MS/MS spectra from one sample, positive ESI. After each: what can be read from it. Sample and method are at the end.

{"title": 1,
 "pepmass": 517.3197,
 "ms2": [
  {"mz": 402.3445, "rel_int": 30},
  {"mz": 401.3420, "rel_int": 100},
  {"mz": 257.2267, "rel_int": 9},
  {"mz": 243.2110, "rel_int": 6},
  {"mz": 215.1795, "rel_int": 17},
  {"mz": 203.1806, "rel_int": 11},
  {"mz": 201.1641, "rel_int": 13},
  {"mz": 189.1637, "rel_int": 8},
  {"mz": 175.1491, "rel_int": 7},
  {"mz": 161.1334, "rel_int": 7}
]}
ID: Likely formula C27H48O7S ([M+H]+, ion C27H49O7S+). Elutes at 373 s.

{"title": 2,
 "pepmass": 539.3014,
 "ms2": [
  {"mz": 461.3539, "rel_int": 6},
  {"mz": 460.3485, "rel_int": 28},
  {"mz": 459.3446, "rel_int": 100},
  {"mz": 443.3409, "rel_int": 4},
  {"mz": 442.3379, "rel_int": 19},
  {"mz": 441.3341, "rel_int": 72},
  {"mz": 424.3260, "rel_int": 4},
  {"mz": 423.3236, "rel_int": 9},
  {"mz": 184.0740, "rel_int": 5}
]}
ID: Likely formula C27H48O7S ([M+Na]+, ion C27H48NaO7S+). Class: Steroids and steroid derivatives. This scan alone may not settle the call. Elutes at 374 s.
Fragment ions: 459.3446 = C27H48NaO4+ (SO3 lost); 441.3341 = C27H46NaO3+ (H2O4S lost)

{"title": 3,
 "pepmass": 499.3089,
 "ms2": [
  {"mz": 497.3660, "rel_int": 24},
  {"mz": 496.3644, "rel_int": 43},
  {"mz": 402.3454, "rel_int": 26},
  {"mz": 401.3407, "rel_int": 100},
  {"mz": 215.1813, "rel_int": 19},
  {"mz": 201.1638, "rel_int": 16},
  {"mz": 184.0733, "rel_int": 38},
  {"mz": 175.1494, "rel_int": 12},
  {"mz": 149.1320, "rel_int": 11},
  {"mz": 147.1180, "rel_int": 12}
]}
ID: No formula scored well. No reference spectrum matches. Elutes at 374 s.

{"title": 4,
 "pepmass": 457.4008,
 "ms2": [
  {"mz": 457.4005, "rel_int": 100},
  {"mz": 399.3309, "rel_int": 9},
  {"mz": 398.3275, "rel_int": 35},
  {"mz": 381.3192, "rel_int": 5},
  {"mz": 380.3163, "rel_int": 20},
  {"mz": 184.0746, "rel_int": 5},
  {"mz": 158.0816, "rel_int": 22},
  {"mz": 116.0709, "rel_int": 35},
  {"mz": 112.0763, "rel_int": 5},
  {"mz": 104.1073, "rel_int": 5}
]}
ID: Losses from the precursor: C3H9N to 398.3275. Tentative formulas, best first: C26H53N2O4+, score 0.53. Top candidate: [M+H]+ of C26H52N2O4. If C26H53N2O4+: fragment formulas: 398.3275 C23H44NO4+, 380.3163 C23H42NO3+, 158.0816 C7H12NO3+, 116.0709 C5H10NO2+, 112.0763 C6H10NO+, 104.1073 C5H14NO+. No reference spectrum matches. Elutes at 375 s.

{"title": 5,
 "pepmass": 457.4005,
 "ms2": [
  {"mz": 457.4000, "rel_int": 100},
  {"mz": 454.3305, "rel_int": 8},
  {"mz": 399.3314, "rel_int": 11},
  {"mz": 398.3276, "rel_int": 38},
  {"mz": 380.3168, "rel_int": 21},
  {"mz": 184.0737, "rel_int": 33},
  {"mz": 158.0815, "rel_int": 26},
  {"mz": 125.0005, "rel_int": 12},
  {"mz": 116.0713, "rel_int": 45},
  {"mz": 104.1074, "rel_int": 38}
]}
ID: Losses from the precursor: C3H9N to 398.3276. Low-mass fragments fit 158.0815 C7H12NO3+, 116.0713 C5H10NO2+, 104.1074 C5H14NO+. Tentative formulas, best first: C26H53N2O4+, score 0.36. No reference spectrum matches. Elutes at 378 s.

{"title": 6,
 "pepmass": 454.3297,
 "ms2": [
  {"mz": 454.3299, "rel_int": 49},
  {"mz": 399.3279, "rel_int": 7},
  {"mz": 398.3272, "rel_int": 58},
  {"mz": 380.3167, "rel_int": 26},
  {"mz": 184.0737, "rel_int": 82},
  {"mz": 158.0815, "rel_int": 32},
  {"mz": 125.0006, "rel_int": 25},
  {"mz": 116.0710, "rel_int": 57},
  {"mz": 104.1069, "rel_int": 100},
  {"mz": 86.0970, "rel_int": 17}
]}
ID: Probably LPC O-14:0, C22H48NO6P, as [M+H]+. Elutes at 379 s.
Fragment ions: 454.3299 = precursor; 184.0737 = C5H15NO4P+; 158.0815 = C7H12NO3+; 125.0006 = C2H6O4P+; 116.0710 = C5H10NO2+; 104.1069 = C5H14NO+; 86.0970 = C5H12N+

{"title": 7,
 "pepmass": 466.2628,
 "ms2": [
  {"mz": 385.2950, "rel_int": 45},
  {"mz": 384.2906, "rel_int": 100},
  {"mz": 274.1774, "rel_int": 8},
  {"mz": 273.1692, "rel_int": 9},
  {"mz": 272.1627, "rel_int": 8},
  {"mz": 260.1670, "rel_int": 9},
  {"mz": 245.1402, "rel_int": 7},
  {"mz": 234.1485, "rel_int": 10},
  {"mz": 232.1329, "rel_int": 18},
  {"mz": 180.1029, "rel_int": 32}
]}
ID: No formula scored well. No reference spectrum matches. Elutes at 382 s.

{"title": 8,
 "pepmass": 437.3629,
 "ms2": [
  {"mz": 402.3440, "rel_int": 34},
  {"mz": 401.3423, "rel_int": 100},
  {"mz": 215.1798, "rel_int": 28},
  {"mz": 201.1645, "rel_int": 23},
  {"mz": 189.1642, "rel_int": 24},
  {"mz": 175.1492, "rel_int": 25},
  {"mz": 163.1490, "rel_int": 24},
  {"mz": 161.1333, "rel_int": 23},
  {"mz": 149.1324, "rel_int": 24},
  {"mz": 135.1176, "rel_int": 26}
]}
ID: [M+H]+ of C27H48O4; a weak lead is CC(CCCC(CO)CO)C1CCC2C3C(O)CC4CC(O)CCC4(C)C3CCC12C or something close to it. Class: Steroids and steroid derivatives. Elutes at 392 s.
Fragment ions: 401.3423 = C27H45O2+ (2 H2O lost); 215.1798 = C16H23+; 201.1645 = C15H21+; 189.1642 = C14H21+; 175.1492 = C13H19+; 163.1490 = C12H19+; 161.1333 = C12H17+; 149.1324 = C11H17+; 135.1176 = C10H15+
Ranked candidates for C27H48O4 [M+H]+: CC(CCCC(CO)CO)C1CCC2C3C(O)CC4CC(O)CCC4(C)C3CCC12C (26%); something else (74%)

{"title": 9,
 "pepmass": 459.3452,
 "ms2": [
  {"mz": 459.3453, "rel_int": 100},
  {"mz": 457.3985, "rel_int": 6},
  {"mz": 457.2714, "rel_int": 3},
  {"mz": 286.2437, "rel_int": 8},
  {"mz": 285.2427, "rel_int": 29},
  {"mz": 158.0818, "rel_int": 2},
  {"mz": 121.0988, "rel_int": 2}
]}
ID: [M+Na]+ of C27H48O4; a weak lead is CC(CCCC(CO)CO)C1CCC2C3C(O)CC4CC(O)CCC4(C)C3CCC12C or something close to it. Class: Steroids and steroid derivatives. Another ion of the same compound would help confirm this. Elutes at 393 s.
Fragment ions: 459.3453 = precursor; 285.2427 = C17H33O3+ (C10H15NaO lost)

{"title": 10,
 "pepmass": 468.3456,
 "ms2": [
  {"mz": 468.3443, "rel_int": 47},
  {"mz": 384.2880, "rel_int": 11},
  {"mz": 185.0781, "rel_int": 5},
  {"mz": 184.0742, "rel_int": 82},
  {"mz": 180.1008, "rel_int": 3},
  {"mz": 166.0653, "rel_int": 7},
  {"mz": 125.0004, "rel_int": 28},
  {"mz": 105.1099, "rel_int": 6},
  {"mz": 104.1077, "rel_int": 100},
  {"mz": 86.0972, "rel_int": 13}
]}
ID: A weak lead: LPC O-15:0, C23H50NO6P, [M+H]+. Elutes at 397 s.
Fragment ions: 468.3443 = precursor; 384.2880 = C18H43NO5P+ (C5H8O lost); 184.0742 = C5H15NO4P+; 125.0004 = C2H6O4P+; 104.1077 = C5H14NO+; 86.0972 = C5H12N+

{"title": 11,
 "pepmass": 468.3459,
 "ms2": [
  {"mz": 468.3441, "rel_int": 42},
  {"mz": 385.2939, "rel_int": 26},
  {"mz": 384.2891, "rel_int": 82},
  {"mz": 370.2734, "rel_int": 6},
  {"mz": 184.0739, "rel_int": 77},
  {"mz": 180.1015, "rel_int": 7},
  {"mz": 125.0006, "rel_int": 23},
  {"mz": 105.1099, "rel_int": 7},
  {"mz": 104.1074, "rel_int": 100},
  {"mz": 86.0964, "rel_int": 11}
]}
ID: Probably LPC O-15:0, C23H50NO6P, as [M+H]+. Elutes at 400 s.
Fragment ions: 468.3441 = precursor; 384.2891 = C18H43NO5P+ (C5H8O lost); 370.2734 = C17H41NO5P+ (C6H10O lost); 184.0739 = C5H15NO4P+; 180.1015 = C10H14NO2+; 125.0006 = C2H6O4P+; 104.1074 = C5H14NO+; 86.0964 = C5H12N+

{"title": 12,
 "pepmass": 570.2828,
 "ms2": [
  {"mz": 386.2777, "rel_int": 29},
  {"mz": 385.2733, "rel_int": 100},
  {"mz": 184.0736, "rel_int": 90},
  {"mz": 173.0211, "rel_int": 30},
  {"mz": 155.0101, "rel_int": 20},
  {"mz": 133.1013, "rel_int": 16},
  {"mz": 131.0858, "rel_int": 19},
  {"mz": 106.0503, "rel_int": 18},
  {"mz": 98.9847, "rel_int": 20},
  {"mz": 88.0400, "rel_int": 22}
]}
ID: The ion is C28H45NO9P+. Class: Glycerophospholipids. Elutes at 402 s.
Fragment ions: 184.0736 = C5H15NO4P+; 173.0211 = C3H10O6P+; 155.0101 = C3H8O5P+; 133.1013 = C10H13+; 131.0858 = C10H11+; 106.0503 = C3H8NO3+; 98.9847 = H4O4P+; 88.0400 = C3H6NO2+

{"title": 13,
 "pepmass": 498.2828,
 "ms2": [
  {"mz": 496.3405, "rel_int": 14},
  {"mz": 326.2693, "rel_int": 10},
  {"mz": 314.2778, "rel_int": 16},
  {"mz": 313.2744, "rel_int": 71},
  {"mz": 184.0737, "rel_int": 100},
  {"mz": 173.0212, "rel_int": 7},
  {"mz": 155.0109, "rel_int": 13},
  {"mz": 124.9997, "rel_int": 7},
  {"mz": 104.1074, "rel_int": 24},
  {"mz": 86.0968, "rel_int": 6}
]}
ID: A weak lead: LPS 16:0, C22H44NO9P, [M+H]+. Elutes at 413 s.
Fragment ions: 326.2693 = C19H36NO3+ (C3H9O6P lost); 313.2744 = C19H37O3+ (C3H8NO6P lost); 184.0737 = C5H15NO4P+; 173.0212 = C3H10O6P+; 155.0109 = C3H8O5P+; 124.9997 = C2H6O4P+; 104.1074 = C5H14NO+; 86.0968 = C5H12N+

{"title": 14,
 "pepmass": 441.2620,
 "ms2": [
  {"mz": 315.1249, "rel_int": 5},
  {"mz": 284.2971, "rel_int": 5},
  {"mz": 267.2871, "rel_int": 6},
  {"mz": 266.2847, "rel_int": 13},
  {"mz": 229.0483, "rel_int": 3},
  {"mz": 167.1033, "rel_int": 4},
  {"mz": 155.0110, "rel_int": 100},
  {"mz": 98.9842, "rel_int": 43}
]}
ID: A weak lead: LPG O-14:1, C20H41O8P, [M+H]+. Elutes at 415 s.
Fragment ions: 155.0110 = C3H8O5P+; 98.9842 = H4O4P+

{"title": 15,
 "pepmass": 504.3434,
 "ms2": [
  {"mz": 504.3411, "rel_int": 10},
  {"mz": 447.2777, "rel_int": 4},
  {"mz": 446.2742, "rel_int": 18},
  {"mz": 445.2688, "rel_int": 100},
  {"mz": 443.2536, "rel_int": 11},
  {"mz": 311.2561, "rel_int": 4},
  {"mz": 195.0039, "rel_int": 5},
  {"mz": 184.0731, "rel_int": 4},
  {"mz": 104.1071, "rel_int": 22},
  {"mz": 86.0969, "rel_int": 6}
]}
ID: A weak lead: LPC O-16:0, C24H52NO6P, [M+Na]+. Elutes at 418 s.
Fragment ions: 504.3411 = precursor; 445.2688 = C21H43NaO6P+ (C3H9N lost); 195.0039 = C3H9NaO6P+; 104.1071 = C5H14NO+; 86.0969 = C5H12N+

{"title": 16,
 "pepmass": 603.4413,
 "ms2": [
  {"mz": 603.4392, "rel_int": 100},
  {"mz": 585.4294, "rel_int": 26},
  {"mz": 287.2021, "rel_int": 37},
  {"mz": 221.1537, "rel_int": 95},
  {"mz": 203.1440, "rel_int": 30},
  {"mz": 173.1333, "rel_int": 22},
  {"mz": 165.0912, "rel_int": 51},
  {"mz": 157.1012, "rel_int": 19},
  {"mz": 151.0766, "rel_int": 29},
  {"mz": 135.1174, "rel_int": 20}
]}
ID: Best ion formula, uncertain: C40H59O4+. Class: Prenol lipids. Elutes at 434 s.
Fragment ions: 603.4392 = precursor; 585.4294 = C40H57O3+ (H2O lost); 287.2021 = C19H27O2+; 221.1537 = C14H21O2+; 203.1440 = C14H19O+; 173.1333 = C13H17+; 165.0912 = C10H13O2+; 157.1012 = C12H13+; 151.0766 = C9H11O2+; 135.1174 = C10H15+

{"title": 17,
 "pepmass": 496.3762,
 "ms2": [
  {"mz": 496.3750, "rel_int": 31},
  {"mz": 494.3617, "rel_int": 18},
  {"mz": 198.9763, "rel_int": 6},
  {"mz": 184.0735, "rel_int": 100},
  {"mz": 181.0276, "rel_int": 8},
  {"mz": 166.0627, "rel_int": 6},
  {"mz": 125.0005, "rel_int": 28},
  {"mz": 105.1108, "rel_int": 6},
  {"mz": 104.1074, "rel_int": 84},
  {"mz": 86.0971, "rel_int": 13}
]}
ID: Probably LPC O-17:0, C25H54NO6P, as [M+H]+. Elutes at 439 s.
Fragment ions: 496.3750 = precursor; 184.0735 = C5H15NO4P+; 166.0627 = C5H13NO3P+; 125.0005 = C2H6O4P+; 104.1074 = C5H14NO+; 86.0971 = C5H12N+

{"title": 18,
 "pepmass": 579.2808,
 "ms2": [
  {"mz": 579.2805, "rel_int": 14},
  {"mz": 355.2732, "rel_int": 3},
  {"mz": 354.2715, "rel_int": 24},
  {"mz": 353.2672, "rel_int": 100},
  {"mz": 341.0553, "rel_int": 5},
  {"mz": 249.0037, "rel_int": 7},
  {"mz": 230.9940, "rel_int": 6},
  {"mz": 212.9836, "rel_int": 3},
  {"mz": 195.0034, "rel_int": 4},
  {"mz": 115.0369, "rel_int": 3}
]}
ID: Probably SQMG 16:0, C25H48O11S, as [M+Na]+. Elutes at 446 s.
Fragment ions: 579.2805 = precursor; 353.2672 = C19H38NaO4+; 341.0553 = C11H17O10S+

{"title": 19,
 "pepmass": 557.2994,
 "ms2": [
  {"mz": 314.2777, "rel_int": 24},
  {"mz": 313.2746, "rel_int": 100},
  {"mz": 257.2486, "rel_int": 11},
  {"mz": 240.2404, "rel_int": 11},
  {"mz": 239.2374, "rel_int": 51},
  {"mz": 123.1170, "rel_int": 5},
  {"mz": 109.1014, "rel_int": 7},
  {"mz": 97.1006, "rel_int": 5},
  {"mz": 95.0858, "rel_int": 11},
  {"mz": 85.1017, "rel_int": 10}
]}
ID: A weak lead: SQMG 16:0, C25H48O11S, [M+H]+. Elutes at 446 s.
Fragment ions: 313.2746 = C19H37O3+; 257.2486 = C16H33O2+; 239.2374 = C16H31O+; 123.1170 = C9H15+; 109.1014 = C8H13+; 97.1006 = C7H13+; 95.0858 = C7H11+; 85.1017 = C6H13+

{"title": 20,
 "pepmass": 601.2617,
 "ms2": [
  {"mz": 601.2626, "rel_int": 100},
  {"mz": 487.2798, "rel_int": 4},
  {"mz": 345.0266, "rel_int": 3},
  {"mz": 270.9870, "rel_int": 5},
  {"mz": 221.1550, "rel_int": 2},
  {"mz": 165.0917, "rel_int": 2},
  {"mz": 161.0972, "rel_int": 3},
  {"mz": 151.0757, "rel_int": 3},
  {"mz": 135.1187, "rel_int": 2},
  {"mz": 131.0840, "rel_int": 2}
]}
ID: Best ion formula, uncertain: C30H42NaO11+. This scan alone may not settle the call. Elutes at 447 s.

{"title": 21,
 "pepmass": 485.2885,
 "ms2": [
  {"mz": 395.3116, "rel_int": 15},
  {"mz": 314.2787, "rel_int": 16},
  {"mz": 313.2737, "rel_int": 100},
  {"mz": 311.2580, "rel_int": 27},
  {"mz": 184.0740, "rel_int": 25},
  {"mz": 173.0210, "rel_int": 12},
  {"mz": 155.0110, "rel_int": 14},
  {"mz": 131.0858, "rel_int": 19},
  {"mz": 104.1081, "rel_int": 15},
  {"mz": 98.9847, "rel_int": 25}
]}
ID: Probably LPG 16:0, C22H45O9P, as [M+H]+. Elutes at 448 s.
Fragment ions: 313.2737 = C19H37O3+ (C3H9O6P lost); 311.2580 = C19H35O3+ (C3H11O6P lost); 184.0740 = C9H12O4+•; 173.0210 = C3H10O6P+; 155.0110 = C3H8O5P+; 131.0858 = C10H11+; 98.9847 = H4O4P+

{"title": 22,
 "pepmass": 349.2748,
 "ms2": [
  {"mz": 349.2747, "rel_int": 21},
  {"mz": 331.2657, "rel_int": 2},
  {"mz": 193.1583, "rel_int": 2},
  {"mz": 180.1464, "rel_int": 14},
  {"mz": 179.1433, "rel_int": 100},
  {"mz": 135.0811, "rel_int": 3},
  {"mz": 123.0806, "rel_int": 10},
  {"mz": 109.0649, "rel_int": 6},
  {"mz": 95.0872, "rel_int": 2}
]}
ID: [M+H]+ of C22H36O3; a weak lead is 12,15-Epoxy-13,14-dimethyleicosa-10,12,14-trienoic acid, CCCCCc1oc(C=CCCCCCCCCC(=O)O)c(C)c1C or something close to it. Elutes at 456 s.
Fragment ions: 349.2747 = precursor; 179.1433 = C12H19O+ (C10H18O2 lost); 123.0806 = C8H11O+; 109.0649 = C7H9O+
Ranked candidates for C22H36O3 [M+H]+: 12,15-Epoxy-13,14-dimethyleicosa-10,12,14-trienoic acid, CCCCCc1oc(C=CCCCCCCCCC(=O)O)c(C)c1C (50%); 10-(4-octylfuran-3-yl)dec-8-enoic acid, CCCCCCCCc1cocc1CC=CCCCCCCC(=O)O (4%); something else (46%)

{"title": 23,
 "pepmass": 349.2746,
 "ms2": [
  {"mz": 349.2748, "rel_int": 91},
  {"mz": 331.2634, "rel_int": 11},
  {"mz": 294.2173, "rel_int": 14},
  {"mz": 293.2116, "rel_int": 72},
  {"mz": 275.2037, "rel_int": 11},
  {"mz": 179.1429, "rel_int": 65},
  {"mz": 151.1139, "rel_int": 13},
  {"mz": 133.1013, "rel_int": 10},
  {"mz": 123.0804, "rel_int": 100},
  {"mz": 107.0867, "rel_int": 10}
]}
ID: Likely formula C22H36O3 ([M+H]+, ion C22H37O3+). Elutes at 461 s.
Fragment ions: 349.2748 = precursor; 331.2634 = C22H35O2+ (H2O lost); 293.2116 = C18H29O3+ (C4H8 lost); 179.1429 = C12H19O+ (C10H18O2 lost); 133.1013 = C10H13+; 123.0804 = C8H11O+; 107.0867 = C8H11+
Ranked candidates for C22H36O3 [M+H]+: CCCC=Cc1oc(CCCCCCCCCCC(=O)O)c(C)c1C (24%); something else (76%)

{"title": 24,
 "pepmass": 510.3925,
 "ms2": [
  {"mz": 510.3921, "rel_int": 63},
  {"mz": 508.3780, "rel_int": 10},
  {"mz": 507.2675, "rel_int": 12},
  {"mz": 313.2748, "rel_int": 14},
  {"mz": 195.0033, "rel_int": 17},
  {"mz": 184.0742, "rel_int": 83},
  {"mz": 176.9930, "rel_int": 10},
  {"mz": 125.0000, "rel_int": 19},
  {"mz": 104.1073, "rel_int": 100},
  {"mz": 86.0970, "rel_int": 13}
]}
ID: Probably LPC O-18:0, C26H56NO6P, as [M+H]+. Elutes at 462 s.
Fragment ions: 510.3921 = precursor; 313.2748 = C19H37O3+ (C7H20NO3P lost); 184.0742 = C5H15NO4P+; 125.0000 = C2H6O4P+; 104.1073 = C5H14NO+; 86.0970 = C5H12N+

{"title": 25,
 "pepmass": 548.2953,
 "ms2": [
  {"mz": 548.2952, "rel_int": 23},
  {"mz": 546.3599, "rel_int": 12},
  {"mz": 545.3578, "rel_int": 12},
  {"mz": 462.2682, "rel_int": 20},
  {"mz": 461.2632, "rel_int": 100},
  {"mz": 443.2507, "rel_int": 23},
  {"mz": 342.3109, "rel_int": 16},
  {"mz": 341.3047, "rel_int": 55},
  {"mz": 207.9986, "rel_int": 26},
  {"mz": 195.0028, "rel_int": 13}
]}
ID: The ion is C24H48NNaO9P+. Elutes at 464 s.

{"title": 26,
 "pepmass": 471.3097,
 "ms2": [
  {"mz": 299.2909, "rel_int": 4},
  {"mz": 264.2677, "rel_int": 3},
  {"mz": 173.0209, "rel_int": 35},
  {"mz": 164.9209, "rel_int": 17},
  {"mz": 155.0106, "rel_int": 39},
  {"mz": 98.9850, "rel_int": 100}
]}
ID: A weak lead: LPG O-16:0, C22H47O8P, [M+H]+. Elutes at 474 s.
Fragment ions: 173.0209 = C3H10O6P+; 155.0106 = C3H8O5P+; 98.9850 = H4O4P+

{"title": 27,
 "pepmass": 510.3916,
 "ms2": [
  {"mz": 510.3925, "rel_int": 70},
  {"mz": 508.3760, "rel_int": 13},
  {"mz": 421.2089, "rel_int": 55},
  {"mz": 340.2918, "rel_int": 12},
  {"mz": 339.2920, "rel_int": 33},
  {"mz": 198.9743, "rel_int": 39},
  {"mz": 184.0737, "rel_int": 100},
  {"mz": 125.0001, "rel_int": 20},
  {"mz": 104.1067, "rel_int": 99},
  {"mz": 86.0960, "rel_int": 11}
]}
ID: A weak lead: LPC O-18:0, C26H56NO6P, [M+H]+. Elutes at 476 s.
Fragment ions: 510.3925 = precursor; 184.0737 = C5H15NO4P+; 125.0001 = C2H6O4P+; 104.1067 = C5H14NO+; 86.0960 = C5H12N+

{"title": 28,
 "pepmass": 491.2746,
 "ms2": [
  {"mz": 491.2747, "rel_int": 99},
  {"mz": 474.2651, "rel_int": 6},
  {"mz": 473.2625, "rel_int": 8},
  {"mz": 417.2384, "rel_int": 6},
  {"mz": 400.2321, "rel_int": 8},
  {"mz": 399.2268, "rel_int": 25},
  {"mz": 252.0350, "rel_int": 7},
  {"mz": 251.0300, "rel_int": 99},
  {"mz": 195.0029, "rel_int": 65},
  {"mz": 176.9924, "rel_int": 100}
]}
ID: Probably LPG O-16:1, C22H45O8P, as [M+Na]+. Elutes at 479 s.
Fragment ions: 491.2747 = precursor; 417.2384 = C19H39NaO6P+ (C3H6O2 lost); 399.2268 = C19H37NaO5P+ (C3H8O3 lost); 251.0300 = C6H13NaO7P+; 195.0029 = C3H9NaO6P+; 176.9924 = C3H7NaO5P+

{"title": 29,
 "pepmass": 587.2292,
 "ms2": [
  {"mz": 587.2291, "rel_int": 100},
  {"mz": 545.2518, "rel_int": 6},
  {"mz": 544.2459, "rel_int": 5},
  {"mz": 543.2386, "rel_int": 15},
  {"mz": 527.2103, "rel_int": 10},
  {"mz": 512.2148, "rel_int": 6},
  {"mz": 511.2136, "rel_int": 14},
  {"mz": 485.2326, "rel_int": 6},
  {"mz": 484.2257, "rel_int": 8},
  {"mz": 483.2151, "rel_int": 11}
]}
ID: Best ion formula, uncertain: C35H31N4O5+. Another ion of the same compound would help confirm this. Elutes at 479 s.

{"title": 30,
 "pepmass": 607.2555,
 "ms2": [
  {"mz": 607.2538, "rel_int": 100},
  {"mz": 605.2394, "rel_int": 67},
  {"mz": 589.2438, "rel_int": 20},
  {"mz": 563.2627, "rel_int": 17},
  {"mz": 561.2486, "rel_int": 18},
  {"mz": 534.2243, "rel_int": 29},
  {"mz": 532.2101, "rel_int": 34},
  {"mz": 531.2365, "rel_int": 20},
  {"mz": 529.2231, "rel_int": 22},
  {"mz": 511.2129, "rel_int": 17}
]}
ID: Likely formula C35H34N4O6 ([M+H]+, ion C35H35N4O6+). Elutes at 490 s.

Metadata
Sample origin: Kyphosus
Instrument: maXis
Study design: Untargeted LC-MS/MS of digesta from gut subsections of Kyphosus fish (stomach, midgut, hindgut, pyloric caeca) to describe how gut metabolomes change along the gastrointestinal tract. The design is observational, with five fish sampled at several gut positions, paired with 16S microbiota profiling.
Method: polar C18, ESI positive, DDA, maXis HD
Extract: 50% MeOH/H2O
Material: gut digesta
Gut section: midgut 4
Dataset: Fishgut Samples from Kona June 2019
Repository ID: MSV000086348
